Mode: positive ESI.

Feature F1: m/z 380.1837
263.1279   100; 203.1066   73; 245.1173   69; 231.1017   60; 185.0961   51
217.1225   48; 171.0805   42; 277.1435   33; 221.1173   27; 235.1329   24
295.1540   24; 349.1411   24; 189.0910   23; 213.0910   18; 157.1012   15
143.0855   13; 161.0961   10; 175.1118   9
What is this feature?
Likely calcium adduct ion: CaC14H32N2O7+. (p = 0.52). Observed at 578 s.

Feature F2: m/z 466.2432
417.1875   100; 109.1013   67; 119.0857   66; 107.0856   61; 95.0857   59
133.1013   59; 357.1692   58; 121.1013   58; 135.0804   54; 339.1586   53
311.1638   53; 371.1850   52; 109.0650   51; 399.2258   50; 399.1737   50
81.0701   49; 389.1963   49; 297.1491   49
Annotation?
Composition C24H36NO8+; not identified further. This scan alone may not settle the call. (p = 0.95). Observed at 581 s.
Peak assignments: 81.0701 = C6H9+; 95.0857 = C7H11+; 107.0856 = C8H11+; 109.0650 = C7H9O+; 109.1013 = C8H13+; 119.0857 = C9H11+; 121.1013 = C9H13+; 133.1013 = C10H13+; 135.0804 = C9H11O+; 339.1586 = C21H23O4+; 357.1692 = C21H25O5+; 371.1850 = C22H27O5+; 389.1963 = C22H29O6+; 399.2258 = C20H33NO7+•

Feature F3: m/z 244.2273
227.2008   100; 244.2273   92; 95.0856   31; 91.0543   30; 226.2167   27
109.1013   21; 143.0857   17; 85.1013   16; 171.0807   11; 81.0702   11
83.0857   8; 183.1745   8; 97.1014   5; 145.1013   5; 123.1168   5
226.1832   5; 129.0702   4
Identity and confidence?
[M+H]+ of C14H29NO2; a weak lead is N-(3-hydroxypropyl)undecanamide, CCCCCCCCCCC(=O)NCCCO or something close to it. Class: Organonitrogen compounds. (p = 0.52). Observed at 582 s.
Peak assignments: 81.0702 = C6H9+; 83.0857 = C6H11+; 85.1013 = C6H13+; 91.0543 = C7H7+; 95.0856 = C7H11+; 97.1014 = C7H13+; 109.1013 = C8H13+; 123.1168 = C9H15+; 183.1745 = C12H23O+; 226.2167 = C14H28NO+; 227.2008 = C14H27O2+; 244.2273 = precursor
Chance of each structure for C14H29NO2 [M+H]+: N-lauroylethanolamine, CCCCCCCCCCCC(=O)NCCO: 0.30; N-(3-hydroxypropyl)undecanamide, CCCCCCCCCCC(=O)NCCCO: 0.11; 2-aminoethyl dodecanoate, CCCCCCCCCCCC(=O)OCCN: 0.05; something else: 0.54

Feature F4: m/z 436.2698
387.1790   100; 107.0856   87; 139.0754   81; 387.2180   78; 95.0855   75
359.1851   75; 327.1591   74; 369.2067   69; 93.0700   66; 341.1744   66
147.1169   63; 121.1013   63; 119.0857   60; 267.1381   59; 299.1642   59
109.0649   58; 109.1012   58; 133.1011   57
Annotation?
Best ion formula, uncertain: C24H38NO6+. (p = 0.53). Observed at 582 s.
Peak assignments: 93.0700 = C7H9+; 95.0855 = C7H11+; 107.0856 = C8H11+; 109.0649 = C7H9O+; 109.1012 = C8H13+; 119.0857 = C9H11+; 121.1013 = C9H13+; 133.1011 = C10H13+; 139.0754 = C8H11O2+; 147.1169 = C11H15+; 341.1744 = C21H25O4+; 359.1851 = C21H27O5+; 369.2067 = C23H29O4+; 387.2180 = C23H31O5+

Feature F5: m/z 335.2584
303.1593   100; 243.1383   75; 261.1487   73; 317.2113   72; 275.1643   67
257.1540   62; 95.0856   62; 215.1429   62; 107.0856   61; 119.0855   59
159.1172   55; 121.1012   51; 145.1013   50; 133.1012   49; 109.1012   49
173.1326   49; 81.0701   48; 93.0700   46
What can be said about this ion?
Best ion formula, uncertain: C21H35O3+. (p = 0.52). Observed at 583 s.
Peak assignments: 81.0701 = C6H9+; 93.0700 = C7H9+; 95.0856 = C7H11+; 107.0856 = C8H11+; 109.1012 = C8H13+; 119.0855 = C9H11+; 121.1012 = C9H13+; 133.1012 = C10H13+; 145.1013 = C11H13+; 159.1172 = C12H15+; 173.1326 = C13H17+

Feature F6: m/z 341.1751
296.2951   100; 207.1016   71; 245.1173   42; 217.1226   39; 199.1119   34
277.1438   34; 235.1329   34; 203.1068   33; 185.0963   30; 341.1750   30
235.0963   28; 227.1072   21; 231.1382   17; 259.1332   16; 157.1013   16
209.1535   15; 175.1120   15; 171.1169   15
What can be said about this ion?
Best ion formula, uncertain: C21H25O4+. (p = 0.70). Observed at 589 s.
Peak assignments: 157.1013 = C12H13+; 171.1169 = C13H15+; 175.1120 = C12H15O+; 185.0963 = C13H13O+; 199.1119 = C14H15O+; 203.1068 = C13H15O2+; 207.1016 = C12H15O3+; 209.1535 = C13H21O2+; 217.1226 = C14H17O2+; 227.1072 = C15H15O2+; 231.1382 = C15H19O2+; 235.0963 = C13H15O4+; 235.1329 = C14H19O3+; 245.1173 = C15H17O3+; 259.1332 = C16H19O3+; 277.1438 = C16H21O4+; 341.1750 = precursor

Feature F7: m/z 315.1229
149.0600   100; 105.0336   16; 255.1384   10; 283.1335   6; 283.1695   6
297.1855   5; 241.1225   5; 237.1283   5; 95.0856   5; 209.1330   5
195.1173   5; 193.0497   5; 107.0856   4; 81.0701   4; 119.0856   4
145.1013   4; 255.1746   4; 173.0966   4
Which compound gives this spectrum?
[M+H]+ of C18H18O5; probably Diethylene glycol dibenzoate, O=C(OCCOCCOC(=O)c1ccccc1)c1ccccc1 or a near isomer. (p = 0.77). Observed at 590 s.
Peak assignments: 81.0701 = C6H9+; 95.0856 = C7H11+; 105.0336 = C7H5O+; 107.0856 = C8H11+; 119.0856 = C9H11+; 145.1013 = C11H13+; 149.0600 = C9H9O2+; 173.0966 = C12H13O+; 193.0497 = C10H9O4+; 195.1173 = C15H15+; 209.1330 = C16H17+; 237.1283 = C17H17O+; 241.1225 = C16H17O2+
Chance of each structure for C18H18O5 [M+H]+: Diethylene glycol dibenzoate, O=C(OCCOCCOC(=O)c1ccccc1)c1ccccc1: 0.30; something else: 0.70

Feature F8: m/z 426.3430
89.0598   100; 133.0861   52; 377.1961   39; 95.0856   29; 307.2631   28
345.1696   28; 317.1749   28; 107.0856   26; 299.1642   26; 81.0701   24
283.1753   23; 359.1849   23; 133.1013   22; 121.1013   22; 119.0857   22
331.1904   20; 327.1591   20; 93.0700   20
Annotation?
[M+NH4]+ of C21H44O7; a weak lead is CCCCCCCCCOCCOCCOCCOCCOCCOCCO or something close to it. Class: Organooxygen compounds. (p = 0.50). Observed at 593 s.
Peak assignments: 81.0701 = C6H9+; 89.0598 = C4H9O2+; 93.0700 = C7H9+; 95.0856 = C7H11+; 107.0856 = C8H11+; 119.0857 = C9H11+; 121.1013 = C9H13+; 133.0861 = C6H13O3+; 133.1013 = C10H13+; 283.1753 = C12H27O7+; 307.2631 = C20H35O2+
Chance of each structure for C21H44O7 [M+NH4]+: CCCCCCCCCOCCOCCOCCOCCOCCOCCO: 0.22; something else: 0.78

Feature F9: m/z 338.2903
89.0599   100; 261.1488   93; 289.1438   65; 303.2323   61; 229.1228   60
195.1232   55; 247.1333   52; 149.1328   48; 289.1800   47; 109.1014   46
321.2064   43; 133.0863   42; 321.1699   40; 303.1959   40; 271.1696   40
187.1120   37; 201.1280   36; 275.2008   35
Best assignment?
Ion C17H40NO5+, likely [M+NH4]+ of C17H36O5; structure open. Much of the strong signal is not assigned to this ion. Observed at 595 s.

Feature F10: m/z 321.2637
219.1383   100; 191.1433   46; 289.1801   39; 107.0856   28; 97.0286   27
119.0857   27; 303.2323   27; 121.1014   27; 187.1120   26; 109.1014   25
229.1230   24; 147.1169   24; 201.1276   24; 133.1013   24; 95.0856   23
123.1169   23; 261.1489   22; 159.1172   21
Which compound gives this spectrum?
Composition C17H37O5+; not identified further. This scan alone may not settle the call. Observed at 595 s.

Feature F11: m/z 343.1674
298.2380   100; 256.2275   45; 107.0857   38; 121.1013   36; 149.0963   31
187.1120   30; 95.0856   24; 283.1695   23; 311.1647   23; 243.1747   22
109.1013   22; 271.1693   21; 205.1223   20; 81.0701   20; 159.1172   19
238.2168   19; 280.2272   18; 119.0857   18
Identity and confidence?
Best ion formula, uncertain: C18H28ClO4+. This ion alone may not settle the call. (p = 0.88). Observed at 596 s.
Peak assignments: 81.0701 = C6H9+; 95.0856 = C7H11+; 107.0857 = C8H11+; 109.1013 = C8H13+; 119.0857 = C9H11+; 121.1013 = C9H13+; 149.0963 = C10H13O+; 159.1172 = C12H15+; 187.1120 = C13H15O+; 205.1223 = C13H17O2+; 243.1747 = C17H23O+; 271.1693 = C18H23O2+

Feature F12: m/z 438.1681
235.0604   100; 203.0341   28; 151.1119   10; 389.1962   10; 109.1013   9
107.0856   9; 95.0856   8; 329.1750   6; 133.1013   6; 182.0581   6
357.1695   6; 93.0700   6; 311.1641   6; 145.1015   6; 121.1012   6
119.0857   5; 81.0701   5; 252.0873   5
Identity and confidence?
Ranked ion formulas (unconfirmed): C21H29NO7P+, score 0.22. Small ions: 151.1119 C10H15O+, 145.1015 C11H13+, 133.1013 C10H13+, 121.1012 C9H13+, 119.0857 C9H11+, 109.1013 C8H13+, 107.0856 C8H11+, 95.0856 C7H11+, 93.0700 C7H9+, 81.0701 C6H9+. Observed at 597 s.

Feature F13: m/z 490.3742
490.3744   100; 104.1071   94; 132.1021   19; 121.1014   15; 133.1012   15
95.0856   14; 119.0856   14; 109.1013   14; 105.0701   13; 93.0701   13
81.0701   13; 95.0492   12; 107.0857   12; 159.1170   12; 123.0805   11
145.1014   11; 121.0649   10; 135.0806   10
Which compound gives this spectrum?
[M+H]+ of C26H51NO7; a weak lead is LDGCC 16:0, CCCCCCCCCCCCCCCC(=O)OCC(O)COC(OCC[N+](C)(C)C)C(=O)[O-] or something close to it. This scan alone may not settle the call. (p = 0.65). Observed at 598 s.
Peak assignments: 81.0701 = C6H9+; 93.0701 = C7H9+; 95.0492 = C6H7O+; 95.0856 = C7H11+; 104.1071 = C5H14NO+; 105.0701 = C8H9+; 107.0857 = C8H11+; 109.1013 = C8H13+; 119.0856 = C9H11+; 121.0649 = C8H9O+; 121.1014 = C9H13+; 123.0805 = C8H11O+; 132.1021 = C6H14NO2+; 133.1012 = C10H13+; 135.0806 = C9H11O+; 145.1014 = C11H13+; 159.1170 = C12H15+; 490.3744 = precursor
Chance of each structure for C26H51NO7 [M+H]+: LDGCC 16:0, CCCCCCCCCCCCCCCC(=O)OCC(O)COC(OCC[N+](C)(C)C)C(=O)[O-]: 0.65; something else: 0.35

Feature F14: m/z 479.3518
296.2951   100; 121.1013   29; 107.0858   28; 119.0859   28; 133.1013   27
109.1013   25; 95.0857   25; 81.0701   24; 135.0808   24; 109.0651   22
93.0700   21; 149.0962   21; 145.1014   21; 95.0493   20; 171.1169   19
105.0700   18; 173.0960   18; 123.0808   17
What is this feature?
Ranked ion formulas (unconfirmed): C24H51N2O5S+, score 0.18. Small ions: 171.1169 C13H15+, 149.0962 C10H13O+, 145.1014 C11H13+, 135.0808 C9H11O+, 133.1013 C10H13+, 123.0808 C8H11O+, 121.1013 C9H13+, 119.0859 C9H11+, 109.1013 C8H13+, 109.0651 C7H9O+, 107.0858 C8H11+, 105.0700 C8H9+, 95.0857 C7H11+, 95.0493 C6H7O+, 93.0700 C7H9+, 81.0701 C6H9+. Observed at 598 s.

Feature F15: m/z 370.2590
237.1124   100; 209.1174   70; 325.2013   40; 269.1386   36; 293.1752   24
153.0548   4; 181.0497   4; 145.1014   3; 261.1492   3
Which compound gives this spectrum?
Best ion formula, uncertain: C20H36NO5+. (p = 0.58). Observed at 599 s.
Peak assignments: 209.1174 = C12H17O3+; 269.1386 = C14H21O5+; 293.1752 = C17H25O4+; 325.2013 = C18H29O5+

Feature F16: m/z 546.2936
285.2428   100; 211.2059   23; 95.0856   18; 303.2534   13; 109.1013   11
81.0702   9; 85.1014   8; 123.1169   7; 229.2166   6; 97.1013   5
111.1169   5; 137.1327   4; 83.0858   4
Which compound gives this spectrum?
A weak lead: SQMG 14:0, C23H44O11S, [M+NH4]+. (p = 0.66). Observed at 600 s.
Peak assignments: 81.0702 = C6H9+; 83.0858 = C6H11+; 85.1014 = C6H13+; 95.0856 = C7H11+; 97.1013 = C7H13+; 109.1013 = C8H13+; 111.1169 = C8H15+; 123.1169 = C9H15+; 137.1327 = C10H17+; 211.2059 = C14H27O+; 229.2166 = C14H29O2+; 285.2428 = C17H33O3+; 303.2534 = C17H35O4+

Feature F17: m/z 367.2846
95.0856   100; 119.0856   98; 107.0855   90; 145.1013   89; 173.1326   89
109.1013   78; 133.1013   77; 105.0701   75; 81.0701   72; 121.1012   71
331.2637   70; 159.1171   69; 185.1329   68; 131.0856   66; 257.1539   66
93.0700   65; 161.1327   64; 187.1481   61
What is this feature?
Ion C22H39O4+, likely [M+H]+ of C22H38O4; structure open. (p = 0.86). Observed at 600 s.
Peak assignments: 81.0701 = C6H9+; 93.0700 = C7H9+; 95.0856 = C7H11+; 105.0701 = C8H9+; 107.0855 = C8H11+; 109.1013 = C8H13+; 119.0856 = C9H11+; 121.1012 = C9H13+; 131.0856 = C10H11+; 133.1013 = C10H13+; 145.1013 = C11H13+; 159.1171 = C12H15+; 161.1327 = C12H17+; 173.1326 = C13H17+; 185.1329 = C14H17+; 187.1481 = C14H19+; 331.2637 = C22H35O2+

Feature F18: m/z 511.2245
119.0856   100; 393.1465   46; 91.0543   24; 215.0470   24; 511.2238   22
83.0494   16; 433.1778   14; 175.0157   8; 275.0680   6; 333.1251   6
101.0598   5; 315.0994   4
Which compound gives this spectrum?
Best ion formula, uncertain: C29H36O6P+. (p = 0.78). Observed at 602 s.
Peak assignments: 83.0494 = C5H7O+; 91.0543 = C7H7+; 101.0598 = C5H9O2+; 119.0856 = C9H11+; 175.0157 = C6H8O4P+; 215.0470 = C9H12O4P+; 275.0680 = C11H16O6P+; 315.0994 = C14H20O6P+; 333.1251 = C18H22O4P+; 393.1465 = C20H26O6P+; 433.1778 = C23H30O6P+; 511.2238 = precursor
Chance of each structure for C29H35O6P [M+H]+: CC(C)(c1ccccc1)c1ccc(OP2(=O)OCC(CO)(CO)CO2)c(C(C)(C)c2ccccc2)c1 (in silico): 0.10; something else: 0.90

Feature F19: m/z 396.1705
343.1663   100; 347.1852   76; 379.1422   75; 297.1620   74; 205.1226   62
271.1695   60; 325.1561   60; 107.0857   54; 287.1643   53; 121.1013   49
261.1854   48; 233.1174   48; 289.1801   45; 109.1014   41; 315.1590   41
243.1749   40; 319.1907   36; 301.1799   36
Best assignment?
Composition C18H32Cl2NO4+; not identified further. (p = 0.91). Observed at 603 s.
Peak assignments: 107.0857 = C8H11+; 109.1014 = C8H13+; 121.1013 = C9H13+; 205.1226 = C13H17O2+; 243.1749 = C17H23O+; 261.1854 = C17H25O2+; 297.1620 = C17H26ClO2+; 315.1590 = C16H26ClNO3+•

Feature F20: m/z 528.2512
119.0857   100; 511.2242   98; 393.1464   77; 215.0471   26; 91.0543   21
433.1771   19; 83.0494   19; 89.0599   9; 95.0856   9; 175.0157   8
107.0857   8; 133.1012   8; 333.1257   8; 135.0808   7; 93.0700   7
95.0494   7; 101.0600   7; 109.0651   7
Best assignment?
Best ion formula, uncertain: C29H39NO6P+. (p = 0.75). Observed at 603 s.
Peak assignments: 83.0494 = C5H7O+; 91.0543 = C7H7+; 93.0700 = C7H9+; 95.0494 = C6H7O+; 95.0856 = C7H11+; 101.0600 = C5H9O2+; 107.0857 = C8H11+; 109.0651 = C7H9O+; 119.0857 = C9H11+; 133.1012 = C10H13+; 135.0808 = C9H11O+; 175.0157 = C6H8O4P+; 215.0471 = C9H12O4P+; 333.1257 = C18H22O4P+; 393.1464 = C20H26O6P+; 433.1771 = C23H30O6P+; 511.2242 = C29H36O6P+

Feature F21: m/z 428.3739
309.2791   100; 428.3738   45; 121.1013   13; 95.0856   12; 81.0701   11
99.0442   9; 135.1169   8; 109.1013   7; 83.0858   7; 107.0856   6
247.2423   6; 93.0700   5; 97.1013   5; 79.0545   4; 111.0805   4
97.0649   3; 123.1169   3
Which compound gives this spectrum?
Ion C25H50NO4+, likely [M]+ of C25H50NO4; structure open. (p = 0.85). Observed at 607 s.
Peak assignments: 81.0701 = C6H9+; 83.0858 = C6H11+; 93.0700 = C7H9+; 95.0856 = C7H11+; 97.1013 = C7H13+; 99.0442 = C5H7O2+; 107.0856 = C8H11+; 109.1013 = C8H13+; 121.1013 = C9H13+; 135.1169 = C10H15+; 309.2791 = C20H37O2+; 428.3738 = precursor

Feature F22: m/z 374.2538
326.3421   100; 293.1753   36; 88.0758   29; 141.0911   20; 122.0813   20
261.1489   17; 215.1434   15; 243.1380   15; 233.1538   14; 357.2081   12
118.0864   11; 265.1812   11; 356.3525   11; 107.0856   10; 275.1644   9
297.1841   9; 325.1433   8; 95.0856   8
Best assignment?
Best ion formula, uncertain: C19H36NO6+. Observed at 609 s.

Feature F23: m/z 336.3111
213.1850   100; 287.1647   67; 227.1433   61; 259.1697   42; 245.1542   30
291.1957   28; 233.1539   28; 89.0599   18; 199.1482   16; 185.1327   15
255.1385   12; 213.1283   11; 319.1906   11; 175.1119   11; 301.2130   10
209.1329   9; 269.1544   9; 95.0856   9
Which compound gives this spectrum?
Best ion formula, uncertain: C18H42NO4+. This scan alone may not settle the call. Much of the strong signal is not assigned to this ion. Observed at 615 s.

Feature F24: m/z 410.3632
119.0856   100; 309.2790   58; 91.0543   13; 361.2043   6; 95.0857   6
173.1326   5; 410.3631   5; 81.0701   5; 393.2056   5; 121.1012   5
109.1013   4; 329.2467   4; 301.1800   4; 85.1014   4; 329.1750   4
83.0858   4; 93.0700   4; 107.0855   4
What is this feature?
Ion C25H48NO3+, likely [M]+ of C25H48NO3; structure open. (p = 0.74). Observed at 615 s.
Peak assignments: 81.0701 = C6H9+; 85.1014 = C6H13+; 91.0543 = C7H7+; 95.0857 = C7H11+; 109.1013 = C8H13+; 119.0856 = C9H11+; 121.1012 = C9H13+; 173.1326 = C13H17+; 309.2790 = C20H37O2+; 410.3631 = precursor

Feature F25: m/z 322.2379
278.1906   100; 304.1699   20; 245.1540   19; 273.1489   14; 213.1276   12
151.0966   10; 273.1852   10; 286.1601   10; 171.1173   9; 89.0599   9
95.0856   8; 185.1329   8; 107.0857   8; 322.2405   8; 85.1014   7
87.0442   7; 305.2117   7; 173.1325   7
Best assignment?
Ion C19H32NO3+, likely [M+NH4]+ of C19H28O3; structure open. Much of the strong signal is not assigned to this ion. Observed at 616 s.

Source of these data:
Source given for the study: Ocean Environmental Samples
Mass spectrometer: Q Exactive
Method: Q Exactive
Dataset: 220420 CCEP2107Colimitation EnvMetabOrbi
Tags: Ocean
Accession: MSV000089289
